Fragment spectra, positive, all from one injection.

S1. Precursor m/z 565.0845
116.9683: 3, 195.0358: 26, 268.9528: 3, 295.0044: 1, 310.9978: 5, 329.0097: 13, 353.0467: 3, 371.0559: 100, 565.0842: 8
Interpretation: Candidate ion formulas, none certain: C27H22N2O8PS+ 0.13. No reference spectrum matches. It comes off at 531 s.

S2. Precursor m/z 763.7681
59.0625: 15, 184.0730: 9, 185.0770: 2, 264.2689: 8 C18H34N+, 266.2840: 1, 278.2856: 13 C19H36N+, 292.2999: 2, 296.2974: 2, 616.6338: 1, 628.6438: 9
646.6514: 100 C43H84NO2+, 658.6448: 1, 664.6638: 29 C43H86NO3+, 763.7598: 12 C49H99N2O3+ (precursor)
Interpretation: C49H99N2O3+; most likely C49H95NO3 as [M+NH4]+. No structure assigned. (p = 0.74). It comes off at 548 s.

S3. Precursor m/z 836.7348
521.4543: 2, 523.4725: 2 C33H63O4+, 535.4350: 1, 537.4529: 54 C33H61O5+, 549.4881: 41 C35H65O4+, 551.5005: 6 C35H67O4+, 563.4680: 50 C35H63O5+, 565.4838: 33 C35H65O5+, 577.5185: 30 C37H69O4+, 591.4987: 18 C37H67O5+
776.6439: 2, 801.6935: 2, 819.7086: 9 C51H95O7+, 836.7328: 100 C51H98NO7+ (precursor)
Interpretation: C51H98NO7+; most likely C51H94O7 as [M+NH4]+. No structure assigned. Likely class: Glycerolipids. (p = 0.98). It comes off at 558 s.

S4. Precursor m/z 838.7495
521.4568: 12 C33H61O4+, 538.4567: 9, 539.4576: 11, 547.4738: 24, 549.4888: 68 C35H65O4+, 551.5037: 61 C35H67O4+, 563.5002: 9 C36H67O4+, 564.4699: 7, 565.4830: 51 C35H65O5+, 577.5190: 21 C37H69O4+
778.5880: 10, 803.7140: 11 C51H95O6+, 821.7190: 15 C51H97O7+, 838.7457: 100 C51H100NO7+ (precursor)
Interpretation: C51H100NO7+; most likely C51H96O7 as [M+NH4]+. No structure assigned. Likely class: Glycerolipids. (p = 0.89). It comes off at 556 s.

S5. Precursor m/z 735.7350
59.0628: 5, 184.0735: 21, 185.0764: 4, 250.2535: 13 C17H32N+, 264.2684: 11 C18H34N+, 268.2648: 2, 282.2790: 2, 370.3601: 1, 588.6111: 2, 600.6074: 8
618.6192: 100 C41H80NO2+, 630.6120: 2, 636.6290: 28 C41H82NO3+, 735.7292: 31 C47H95N2O3+ (precursor)
Interpretation: Tentatively the lipid Cer 47:2;O2 (C47H91NO3, [M+NH4]+). (p = 0.68). It comes off at 530 s.

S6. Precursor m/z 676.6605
252.2682: 2, 264.2694: 19 C18H34N+, 278.2853: 3, 280.3004: 5 C19H38N+, 282.2804: 3, 292.3010: 39 C20H38N+, 310.3117: 7 C20H40NO+, 374.3786: 1, 628.6379: 5 C43H82NO+, 640.6415: 17 C44H82NO+
658.6500: 100 C44H84NO2+, 676.6614: 24 C44H86NO3+ (precursor)
Interpretation: Tentatively the lipid Cer 44:2;O2 (C44H85NO3, [M+H]+). (p = 0.99). It comes off at 535 s.

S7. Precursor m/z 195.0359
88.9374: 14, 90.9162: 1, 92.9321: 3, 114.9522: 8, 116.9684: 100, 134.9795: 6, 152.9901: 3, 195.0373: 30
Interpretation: Reads as inorganic or metal-containing ion. (p = 0.80). It comes off at 534 s.

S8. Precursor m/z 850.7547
533.4617: 7 C34H61O4+, 535.4705: 7 C34H63O4+, 549.4923: 10 C35H65O4+, 551.4422: 46, 561.4898: 14 C36H65O4+, 563.5056: 36 C36H67O4+, 565.4833: 8 C35H65O5+, 575.5055: 100 C37H67O4+, 577.4821: 15 C36H65O5+, 577.5155: 31
579.4697: 33, 591.5088: 12, 815.7084: 35 C52H95O6+, 833.6962: 15
Interpretation: Best ion formula, uncertain: C52H100NO7+. It comes off at 551 s.

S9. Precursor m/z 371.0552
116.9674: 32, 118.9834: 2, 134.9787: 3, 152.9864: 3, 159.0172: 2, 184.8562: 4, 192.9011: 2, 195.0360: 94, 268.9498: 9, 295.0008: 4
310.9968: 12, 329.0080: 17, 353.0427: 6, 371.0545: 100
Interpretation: Reads as metal adduct ion. (p = 0.78). It comes off at 537 s.

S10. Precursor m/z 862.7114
545.4536: 5 C33H62NaO4+, 547.4724: 8, 549.4875: 1, 563.4565: 1 C31H63O8+, 573.4869: 16 C35H66NaO4+, 575.5029: 10, 577.5071: 1, 591.4953: 1, 601.5182: 2 C37H70NaO4+, 677.6406: 1
809.7003: 2, 827.7119: 22, 845.7187: 4, 862.7180: 100 C50H97NNaO8+ (precursor)
Interpretation: Composition C50H97NNaO8+; not identified further. Likely class: Sphingolipids. Another ion of the same compound would help confirm this. (p = 0.98). It comes off at 533 s.

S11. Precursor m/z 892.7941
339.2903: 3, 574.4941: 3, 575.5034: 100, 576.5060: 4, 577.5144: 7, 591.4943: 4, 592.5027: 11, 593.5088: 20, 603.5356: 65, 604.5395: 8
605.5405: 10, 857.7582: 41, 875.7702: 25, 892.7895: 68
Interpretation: Precursor loses NH3 to 875.7702, H2O + NH3 to 857.7582. No confident formula. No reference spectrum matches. It comes off at 559 s.

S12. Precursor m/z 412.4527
58.0669: 1, 100.1122: 1, 217.0175: 2, 218.0222: 3, 232.9841: 1, 268.2957: 1, 282.3150: 13 C19H40N+, 283.3242: 2, 284.3307: 5 C19H42N+, 293.0070: 1
300.3259: 16 C19H42NO+, 352.0341: 1, 368.4235: 1, 412.4510: 100 C27H58NO+ (precursor)
Interpretation: C27H58NO+; most likely C27H58NO as [M]+. No structure assigned. Likely class: Organonitrogen compounds. (p = 0.84). It comes off at 552 s.

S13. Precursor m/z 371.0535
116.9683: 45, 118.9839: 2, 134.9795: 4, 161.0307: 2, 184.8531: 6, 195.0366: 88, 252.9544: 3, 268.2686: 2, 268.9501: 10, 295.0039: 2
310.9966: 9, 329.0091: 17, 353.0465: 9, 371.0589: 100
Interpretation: Reads as metal adduct ion. (p = 0.78). It comes off at 513 s.

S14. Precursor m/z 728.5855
119.0478: 4, 265.2552: 3 C18H33O+, 339.2882: 4 C21H39O3+, 365.3205: 15 C27H41+, 383.3292: 57 C27H43O+, 429.3015: 33 C27H41O4+, 431.3214: 10, 455.3277: 3, 457.3319: 46 C29H45O4+, 575.5026: 70 C37H67O4+
646.5618: 5 C44H72NO2+, 685.5685: 4, 693.6374: 7, 728.5789: 100 C45H78NO6+ (precursor)
Interpretation: Best ion formula, uncertain: C45H78NO6+. It comes off at 529 s.

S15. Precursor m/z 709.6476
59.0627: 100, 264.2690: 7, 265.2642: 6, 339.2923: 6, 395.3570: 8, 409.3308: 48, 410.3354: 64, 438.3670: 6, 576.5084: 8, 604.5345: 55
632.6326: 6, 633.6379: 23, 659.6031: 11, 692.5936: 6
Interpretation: Composition C43H85N2O5+; not identified further. Another ion of the same compound would help confirm this. It comes off at 538 s.

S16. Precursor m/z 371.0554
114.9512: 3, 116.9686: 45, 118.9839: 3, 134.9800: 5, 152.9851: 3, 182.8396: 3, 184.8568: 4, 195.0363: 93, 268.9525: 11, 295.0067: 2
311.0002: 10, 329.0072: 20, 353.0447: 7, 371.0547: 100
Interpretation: Reads as metal adduct ion. (p = 0.78). It comes off at 560 s.

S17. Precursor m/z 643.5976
314.2783: 2, 315.2829: 2, 339.2902: 7 C21H39O3+, 340.2940: 18, 341.2994: 28, 342.3070: 30, 343.3130: 22 C23H39N2+, 344.3157: 11 C20H42NO3+, 369.3266: 2, 606.5568: 7
607.5562: 6, 608.5620: 100 C38H74NO4+, 626.5729: 8 C38H76NO5+, 643.5976: 37 C38H79N2O5+ (precursor)
Interpretation: Best ion formula, uncertain: C38H79N2O5+. (p = 0.69). It comes off at 512 s.

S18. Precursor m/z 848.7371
184.0729: 4, 195.0356: 2, 547.4708: 2 C35H63O4+, 549.4521: 25 C34H61O5+, 551.4667: 4 C34H63O5+, 561.4850: 4 C36H65O4+, 563.4848: 9, 575.5042: 21 C37H67O4+, 577.4816: 20 C36H65O5+, 589.5054: 4 C34H69O7+
603.5432: 2, 813.6948: 2 C52H93O6+, 831.7136: 5 C52H95O7+, 848.7260: 100 C52H98NO7+ (precursor)
Interpretation: Best ion formula, uncertain: C52H98NO7+. It comes off at 553 s.

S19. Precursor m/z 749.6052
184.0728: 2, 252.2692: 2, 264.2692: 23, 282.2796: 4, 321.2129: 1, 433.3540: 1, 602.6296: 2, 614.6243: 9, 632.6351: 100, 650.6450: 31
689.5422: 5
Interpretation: Composition C47H82NaO5+; not identified further. Another ion of the same compound would help confirm this. Some main peaks are unassigned, so the spectrum may be mixed. It comes off at 536 s.

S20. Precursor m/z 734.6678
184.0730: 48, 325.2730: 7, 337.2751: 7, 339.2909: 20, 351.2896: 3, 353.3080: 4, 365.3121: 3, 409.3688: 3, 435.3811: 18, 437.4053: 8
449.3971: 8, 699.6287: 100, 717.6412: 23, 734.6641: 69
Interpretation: Precursor loses NH3 to 717.6412, H2O + NH3 to 699.6287. No confident formula. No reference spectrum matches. It comes off at 555 s.

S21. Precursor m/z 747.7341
184.0740: 12, 185.0760: 2, 262.2551: 4, 264.2689: 17 C18H34N+, 282.2792: 3, 321.2086: 9, 349.2433: 14, 405.2669: 2, 606.5546: 13, 612.6067: 7
630.6188: 100 C42H80NO2+, 648.6284: 30 C42H82NO3+, 687.5224: 34, 747.7398: 14 C48H95N2O3+ (precursor)
Interpretation: Tentatively the lipid Cer 48:3;O2 (C48H91NO3, [M+NH4]+). (p = 0.61). It comes off at 515 s.

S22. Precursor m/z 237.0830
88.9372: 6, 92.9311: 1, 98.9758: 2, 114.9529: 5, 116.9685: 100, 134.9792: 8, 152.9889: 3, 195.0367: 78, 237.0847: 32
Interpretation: Reads as calcium adduct ion (CaC8H21O3S+). (p = 0.93). It comes off at 536 s.

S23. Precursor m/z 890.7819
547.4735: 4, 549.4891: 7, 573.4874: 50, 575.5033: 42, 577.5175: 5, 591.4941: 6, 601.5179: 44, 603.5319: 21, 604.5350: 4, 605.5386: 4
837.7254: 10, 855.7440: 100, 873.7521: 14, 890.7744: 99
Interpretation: Precursor loses NH3 to 873.7521, H2O + NH3 to 855.7440. No confident formula. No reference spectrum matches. It comes off at 554 s.

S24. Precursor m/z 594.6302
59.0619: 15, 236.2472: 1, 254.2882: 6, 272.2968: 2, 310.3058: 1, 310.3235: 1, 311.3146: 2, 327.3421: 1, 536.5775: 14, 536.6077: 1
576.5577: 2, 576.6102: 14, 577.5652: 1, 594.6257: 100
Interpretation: Reads as inorganic or metal-containing ion. (p = 0.80). It comes off at 534 s.

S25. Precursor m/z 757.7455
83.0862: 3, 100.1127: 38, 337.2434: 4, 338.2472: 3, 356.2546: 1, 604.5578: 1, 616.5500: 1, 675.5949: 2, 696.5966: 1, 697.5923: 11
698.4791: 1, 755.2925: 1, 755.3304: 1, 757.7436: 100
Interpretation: By mass alone: 100.1127 C6H14N+, 83.0862 C6H11+. No confident formula. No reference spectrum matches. It comes off at 558 s.

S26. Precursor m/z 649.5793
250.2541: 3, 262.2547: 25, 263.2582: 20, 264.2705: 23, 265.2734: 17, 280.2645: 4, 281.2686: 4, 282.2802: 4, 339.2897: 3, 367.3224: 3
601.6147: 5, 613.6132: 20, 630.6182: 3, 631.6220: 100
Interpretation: Best ion formula, uncertain: C41H77O5+. Another ion of the same compound would help confirm this. Some main peaks are unassigned, so the spectrum may be mixed. It comes off at 516 s.

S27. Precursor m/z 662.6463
252.2699: 3, 264.2693: 27 C18H34N+, 266.2846: 4 C18H36N+, 278.2850: 40 C19H36N+, 282.2794: 5 C18H36NO+, 296.2959: 7 C19H38NO+, 614.6235: 5 C42H80NO+, 626.6246: 20 C43H80NO+, 642.5775: 1, 644.6329: 100 C43H82NO2+
662.6445: 25 C43H84NO3+ (precursor)
Interpretation: Tentatively the lipid Cer 43:2;O2 (C43H83NO3, [M+H]+). (p = 0.59). It comes off at 522 s.

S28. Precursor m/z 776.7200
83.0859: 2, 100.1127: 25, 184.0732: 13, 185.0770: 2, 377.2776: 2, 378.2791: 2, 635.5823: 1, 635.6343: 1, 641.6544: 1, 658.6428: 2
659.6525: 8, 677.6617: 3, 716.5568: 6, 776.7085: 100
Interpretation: By mass alone: 100.1127 C6H14N+, 83.0859 C6H11+. No confident formula. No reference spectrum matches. It comes off at 540 s.

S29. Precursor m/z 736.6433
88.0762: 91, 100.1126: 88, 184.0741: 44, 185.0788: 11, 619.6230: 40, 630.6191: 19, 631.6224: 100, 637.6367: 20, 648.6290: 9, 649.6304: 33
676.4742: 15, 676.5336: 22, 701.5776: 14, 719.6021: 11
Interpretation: By mass alone: 100.1126 C6H14N+, 88.0762 C4H10NO+. No confident formula. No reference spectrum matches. It comes off at 517 s.

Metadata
Sample origin: Homo sapiens
This injection: method: positive mode QTOF; material: cultured liver cells; strain: HepG2
Study: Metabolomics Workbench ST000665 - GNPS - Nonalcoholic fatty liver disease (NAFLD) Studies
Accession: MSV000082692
